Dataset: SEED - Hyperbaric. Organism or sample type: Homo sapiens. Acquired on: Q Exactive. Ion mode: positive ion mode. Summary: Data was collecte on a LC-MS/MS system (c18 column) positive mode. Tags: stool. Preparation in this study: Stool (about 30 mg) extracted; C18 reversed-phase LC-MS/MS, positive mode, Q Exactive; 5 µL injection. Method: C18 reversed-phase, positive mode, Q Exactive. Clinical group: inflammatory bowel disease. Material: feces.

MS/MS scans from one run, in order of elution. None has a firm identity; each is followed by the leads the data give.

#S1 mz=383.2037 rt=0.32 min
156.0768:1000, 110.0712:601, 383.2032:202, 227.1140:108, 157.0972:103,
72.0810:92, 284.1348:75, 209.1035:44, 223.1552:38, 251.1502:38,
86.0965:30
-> Best ion formula, uncertain: C16H27N6O5+. Confidence 0.61.
Annotated peaks: m/z 72.0810 C4H10N+ | m/z 110.0712 C5H8N3+ | m/z 156.0768 C6H10N3O2+ | m/z 157.0972 C7H13N2O2+ | m/z 209.1035 C9H13N4O2+ | m/z 227.1140 C9H15N4O3+ | m/z 284.1348 C11H18N5O4+ | m/z 383.2032 C16H27N6O5+ precursor

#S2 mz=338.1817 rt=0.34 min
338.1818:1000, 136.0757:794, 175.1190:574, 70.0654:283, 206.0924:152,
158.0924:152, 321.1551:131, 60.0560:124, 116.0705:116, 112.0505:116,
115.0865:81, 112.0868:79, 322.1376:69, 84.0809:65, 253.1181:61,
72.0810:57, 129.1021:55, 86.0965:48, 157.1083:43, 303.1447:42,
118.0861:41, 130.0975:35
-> Likely Kyotorphin, N=C(N)NCCCC(NC(=O)C(N)Cc1ccc(O)cc1)C(=O)O or a close isomer (C15H23N5O4, [M+H]+). Likely class: Carboxylic acids and derivatives. Confidence 0.80.
Annotated peaks: m/z 70.0654 C4H8N+ | m/z 72.0810 C4H10N+ | m/z 84.0809 C5H10N+ | m/z 86.0965 C5H12N+ | m/z 112.0505 C4H6N3O+ | m/z 112.0868 C5H10N3+ | m/z 115.0865 C5H11N2O+ | m/z 116.0705 C5H10NO2+ | m/z 118.0861 C5H12NO2+ | m/z 129.1021 C6H13N2O+ | m/z 130.0975 C5H12N3O+ | m/z 136.0757 C8H10NO+ | m/z 157.1083 C6H13N4O+ | m/z 158.0924 C6H12N3O2+ | m/z 175.1190 C6H15N4O2+ | m/z 206.0924 C10H12N3O2+ | m/z 253.1181 C12H17N2O4+ | m/z 303.1447 C15H19N4O3+ | m/z 321.1551 C15H21N4O4+ | m/z 338.1818 C15H24N5O4+ precursor
Candidates for C15H23N5O4 [M+H]+, with the chance of each: Kyotorphin, N=C(N)NCCCC(NC(=O)C(N)Cc1ccc(O)cc1)C(=O)O: 80% | not listed: 20%

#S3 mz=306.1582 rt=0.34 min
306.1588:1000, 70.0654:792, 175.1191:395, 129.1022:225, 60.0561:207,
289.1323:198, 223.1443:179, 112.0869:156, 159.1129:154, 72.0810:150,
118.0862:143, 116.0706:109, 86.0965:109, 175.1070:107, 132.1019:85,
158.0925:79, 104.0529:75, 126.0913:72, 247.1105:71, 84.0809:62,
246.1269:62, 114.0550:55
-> Likely formula C11H23N5O3S ([M+H]+, ion C11H24N5O3S+). Likely class: Carboxylic acids and derivatives. Confidence 0.71.
Annotated peaks: m/z 70.0654 C4H8N+ | m/z 72.0810 C4H10N+ | m/z 84.0809 C5H10N+ | m/z 86.0965 C5H12N+ | m/z 104.0529 C4H10NS+ | m/z 112.0869 C5H10N3+ | m/z 114.0550 C5H8NO2+ | m/z 116.0706 C5H10NO2+ | m/z 118.0862 C5H12NO2+ | m/z 126.0913 C7H12NO+ | m/z 129.1022 C6H13N2O+ | m/z 132.1019 C6H14NO2+ | m/z 158.0925 C6H12N3O2+ | m/z 159.1129 C7H15N2O2+ | m/z 175.1070 C7H15N2O3+ | m/z 175.1191 C6H15N4O2+ | m/z 246.1269 C10H20N3O2S+ | m/z 247.1105 C10H19N2O3S+ | m/z 289.1323 C11H21N4O3S+ | m/z 306.1588 C11H24N5O3S+ precursor
Candidates for C11H23N5O3S [M+H]+, with the chance of each: Arginylmethionine, CSCCC(NC(=O)C(N)CCCNC(=N)N)C(=O)O: 41% | methionylarginine, CSCCC(N)C(=O)NC(CCCNC(=N)N)C(=O)O: 5% | not listed: 54%

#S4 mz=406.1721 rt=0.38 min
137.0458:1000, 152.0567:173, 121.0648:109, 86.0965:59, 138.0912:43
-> Candidate ion formulas, none certain: C18H24N5O6+ (score 0.52, explains 95%). The first would be C18H23N5O6 as [M+H]+. Under C18H24N5O6+: peaks explained: 152.0567 C5H6N5O+, 138.0912 C8H12NO+, 137.0458 C5H5N4O+, 121.0648 C8H9O+, 86.0965 C5H12N+. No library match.

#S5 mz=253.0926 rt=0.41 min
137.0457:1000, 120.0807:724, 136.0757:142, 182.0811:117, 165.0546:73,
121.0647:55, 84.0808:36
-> Likely Deoxyinosine, O=c1[nH]cnc2c1ncn2C1CC(O)C(CO)O1 (C10H12N4O4, [M+H]+). Likely class: Purine nucleosides. Confidence 0.75.
Annotated peaks: m/z 120.0807 C8H10N+ | m/z 121.0647 C8H9O+ | m/z 136.0757 C8H10NO+ | m/z 137.0457 C5H5N4O+ from *n1cnc2c(=O)[nH]cnc21 | m/z 182.0811 C9H12NO3+
Candidates for C10H12N4O4 [M+H]+, with the chance of each: Deoxyinosine, O=c1[nH]cnc2c1ncn2C1CC(O)C(CO)O1: 75% | not listed: 25%

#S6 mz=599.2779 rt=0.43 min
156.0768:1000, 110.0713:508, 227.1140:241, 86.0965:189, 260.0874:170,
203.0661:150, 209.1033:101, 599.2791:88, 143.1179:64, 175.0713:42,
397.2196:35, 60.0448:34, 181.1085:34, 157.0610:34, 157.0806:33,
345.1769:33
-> Low-mass fragments fit 156.0768 C6H10N3O2+, 143.1179 C7H15N2O+, 110.0713 C5H8N3+, 86.0965 C5H12N+. Possible markers: 110.0713 (histidine immonium), 86.0965 (leucine or isoleucine immonium). Candidate ion formulas, none certain: C23H43N4O14+ (score 0.17, explains 97%). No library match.

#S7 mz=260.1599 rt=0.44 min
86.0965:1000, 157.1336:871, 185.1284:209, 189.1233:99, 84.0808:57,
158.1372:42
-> Likely formula C11H21N3O4 ([M+H]+, ion C11H22N3O4+). A better scan would help confirm this. Confidence 0.90.
Annotated peaks: m/z 84.0808 C5H10N+ | m/z 86.0965 C5H12N+ | m/z 157.1336 C8H17N2O+ | m/z 185.1284 C9H17N2O2+ | m/z 189.1233 C8H17N2O3+

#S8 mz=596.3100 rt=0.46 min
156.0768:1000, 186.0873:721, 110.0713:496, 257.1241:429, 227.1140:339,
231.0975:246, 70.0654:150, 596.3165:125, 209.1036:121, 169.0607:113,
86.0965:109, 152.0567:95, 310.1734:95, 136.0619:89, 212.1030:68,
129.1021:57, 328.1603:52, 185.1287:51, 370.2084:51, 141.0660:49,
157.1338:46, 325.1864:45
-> Low-mass fragments fit 169.0607 C7H9N2O3+, 156.0768 C6H10N3O2+, 136.0619 C5H6N5+, 129.1021 C6H13N2O+, 110.0713 C5H8N3+, 86.0965 C5H12N+, 70.0654 C4H8N+. Possible markers: 110.0713 (histidine immonium). Formula: undetermined. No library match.

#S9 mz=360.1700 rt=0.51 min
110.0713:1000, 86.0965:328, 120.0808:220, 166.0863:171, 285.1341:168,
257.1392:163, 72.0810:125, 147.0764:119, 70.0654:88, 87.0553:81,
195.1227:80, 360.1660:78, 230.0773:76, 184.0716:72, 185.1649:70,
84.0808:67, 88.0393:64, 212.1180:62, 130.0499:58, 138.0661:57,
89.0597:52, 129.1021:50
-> Low-mass fragments fit 147.0764 C5H11N2O3+, 138.0661 C6H8N3O+, 130.0499 C5H8NO3+, 129.1021 C6H13N2O+, 120.0808 C8H10N+, 110.0713 C5H8N3+, 89.0597 C4H9O2+, 88.0393 C3H6NO2+, 87.0553 C3H7N2O+, 86.0965 C5H12N+, 84.0808 C5H10N+, 72.0810 C4H10N+, 70.0654 C4H8N+. Possible markers: 120.0808 (phenylalanine immonium), 110.0713 (histidine immonium). Formula: undetermined. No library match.

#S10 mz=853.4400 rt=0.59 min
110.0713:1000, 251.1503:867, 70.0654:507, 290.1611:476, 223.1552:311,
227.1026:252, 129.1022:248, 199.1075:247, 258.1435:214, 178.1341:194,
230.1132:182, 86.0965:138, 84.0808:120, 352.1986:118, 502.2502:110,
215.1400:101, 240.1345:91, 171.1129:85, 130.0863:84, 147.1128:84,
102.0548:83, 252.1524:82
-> Low-mass fragments fit 171.1129 C8H15N2O2+, 147.1128 C6H15N2O2+, 130.0863 C6H12NO2+, 129.1022 C6H13N2O+, 110.0713 C5H8N3+, 102.0548 C4H8NO2+, 86.0965 C5H12N+, 84.0808 C5H10N+, 70.0654 C4H8N+. Possible markers: 110.0713 (histidine immonium), 70.0654 (proline immonium). Formula: undetermined. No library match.

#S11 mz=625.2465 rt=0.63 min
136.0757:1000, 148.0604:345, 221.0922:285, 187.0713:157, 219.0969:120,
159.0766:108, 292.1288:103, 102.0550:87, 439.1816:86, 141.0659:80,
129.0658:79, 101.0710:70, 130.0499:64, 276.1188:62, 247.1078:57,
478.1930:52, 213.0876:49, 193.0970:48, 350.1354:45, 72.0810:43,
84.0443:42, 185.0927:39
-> Best ion formula, uncertain: C26H37N6O12+. Confidence 0.56.
Annotated peaks: m/z 72.0810 C4H10N+ | m/z 84.0443 C4H6NO+ | m/z 101.0710 C4H9N2O+ | m/z 102.0550 C4H8NO2+ | m/z 129.0658 C5H9N2O2+ | m/z 130.0499 C5H8NO3+ | m/z 136.0757 C8H10NO+ | m/z 141.0659 C6H9N2O2+ | m/z 148.0604 C5H10NO4+ | m/z 159.0766 C6H11N2O3+ | m/z 187.0713 C7H11N2O4+ | m/z 193.0970 C10H13N2O2+ | m/z 219.0969 C8H15N2O5+ | m/z 221.0922 C11H13N2O3+ | m/z 247.1078 C13H15N2O3+ | m/z 276.1188 C10H18N3O6+ | m/z 292.1288 C14H18N3O4+ | m/z 350.1354 C16H20N3O6+
Candidates for C26H36N6O12 [M+H]+, with the chance of each: CC(NC(=O)C(CCC(=O)O)NC(=O)CNC(=O)C(Cc1ccc(O)cc1)NC(=O)C(C)NC(=O)C(N)CC(=O)O)C(=O)O (in silico): 5% | CC(NC(=O)C(CCC(N)=O)NC(=O)C(N)CCC(=O)O)C(=O)NC(CC(=O)O)C(=O)NC(Cc1ccc(O)cc1)C(=O)O: 3% | CC(NC(=O)C(CCC(=O)O)NC(=O)C(Cc1ccc(O)cc1)NC(=O)CN)C(=O)NCC(=O)NC(CCC(=O)O)C(=O)O (in silico): 3% | not listed: 89%

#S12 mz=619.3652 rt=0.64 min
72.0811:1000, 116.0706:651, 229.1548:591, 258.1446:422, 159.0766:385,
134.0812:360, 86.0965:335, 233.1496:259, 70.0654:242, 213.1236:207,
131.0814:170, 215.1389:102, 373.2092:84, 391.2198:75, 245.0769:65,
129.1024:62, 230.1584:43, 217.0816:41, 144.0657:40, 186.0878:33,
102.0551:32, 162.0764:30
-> Low-mass fragments fit 159.0766 C6H11N2O3+, 134.0812 C5H12NO3+, 131.0814 C5H11N2O2+, 129.1024 C6H13N2O+, 116.0706 C5H10NO2+, 86.0965 C5H12N+, 72.0811 C4H10N+, 70.0654 C4H8N+. Possible markers: 86.0965 (leucine or isoleucine immonium), 70.0654 (proline immonium). Candidate ion formulas, none certain: C27H51N6O10+ (score 0.34, explains 98%). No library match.

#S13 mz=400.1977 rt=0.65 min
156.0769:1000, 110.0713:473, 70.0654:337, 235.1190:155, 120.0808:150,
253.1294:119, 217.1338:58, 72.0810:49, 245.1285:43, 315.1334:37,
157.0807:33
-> Tentatively NC(Cc1ccccc1)C(=O)N1CCCC1C(=O)NC(Cc1cnc[nH]1)C(=O)O or a related isomer (C20H25N5O4, [M+H]+). Likely class: Polypeptides. Confidence 0.62.
Annotated peaks: m/z 70.0654 C4H8N+ | m/z 72.0810 C4H10N+ | m/z 110.0713 C5H8N3+ | m/z 120.0808 C8H10N+ | m/z 156.0769 C6H10N3O2+ | m/z 217.1338 C13H17N2O+ | m/z 235.1190 C11H15N4O2+ | m/z 245.1285 C14H17N2O2+ | m/z 253.1294 C11H17N4O3+
Candidates for C20H25N5O4 [M+H]+, with the chance of each: NC(Cc1ccccc1)C(=O)N1CCCC1C(=O)NC(Cc1cnc[nH]1)C(=O)O: 62% | O=C(O)C(Cc1cnc[nH]1)NC(=O)C(Cc1ccccc1)NC(=O)C1CCCN1: 12% | not listed: 26%

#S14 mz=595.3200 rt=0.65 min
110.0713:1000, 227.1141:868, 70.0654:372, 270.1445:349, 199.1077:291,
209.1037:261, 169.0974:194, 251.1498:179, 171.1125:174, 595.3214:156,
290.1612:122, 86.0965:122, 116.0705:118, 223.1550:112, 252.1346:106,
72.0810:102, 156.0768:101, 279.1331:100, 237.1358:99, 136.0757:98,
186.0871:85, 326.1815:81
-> Likely formula C26H42N8O8 ([M+H]+, ion C26H43N8O8+). Likely class: Polypeptides. Confidence 0.78.
Annotated peaks: m/z 70.0654 C4H8N+ | m/z 72.0810 C4H10N+ | m/z 86.0965 C5H12N+ | m/z 110.0713 C5H8N3+ | m/z 116.0705 C5H10NO2+ | m/z 136.0757 C8H10NO+ | m/z 156.0768 C6H10N3O2+ | m/z 169.0974 C8H13N2O2+ | m/z 171.1125 C8H15N2O2+ | m/z 186.0871 C7H12N3O3+ | m/z 199.1077 C9H15N2O3+ | m/z 209.1037 C9H13N4O2+ | m/z 227.1141 C9H15N4O3+ | m/z 252.1346 C12H18N3O3+ | m/z 270.1445 C12H20N3O4+ | m/z 279.1331 C14H19N2O4+ | m/z 290.1612 C14H20N5O2+ | m/z 595.3214 C26H43N8O8+ precursor

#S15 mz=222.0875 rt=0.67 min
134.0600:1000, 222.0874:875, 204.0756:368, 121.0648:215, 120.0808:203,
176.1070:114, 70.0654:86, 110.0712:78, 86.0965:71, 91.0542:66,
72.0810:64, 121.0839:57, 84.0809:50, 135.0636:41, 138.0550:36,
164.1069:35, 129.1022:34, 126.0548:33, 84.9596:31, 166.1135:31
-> Best ion formula, uncertain: C10H12N3O3+. Confidence 0.64.
Annotated peaks: m/z 70.0654 C4H8N+ | m/z 91.0542 C7H7+ | m/z 110.0712 C5H8N3+ | m/z 120.0808 C8H10N+ | m/z 121.0648 C8H9O+ | m/z 134.0600 C8H8NO+ | m/z 222.0874 C10H12N3O3+ precursor
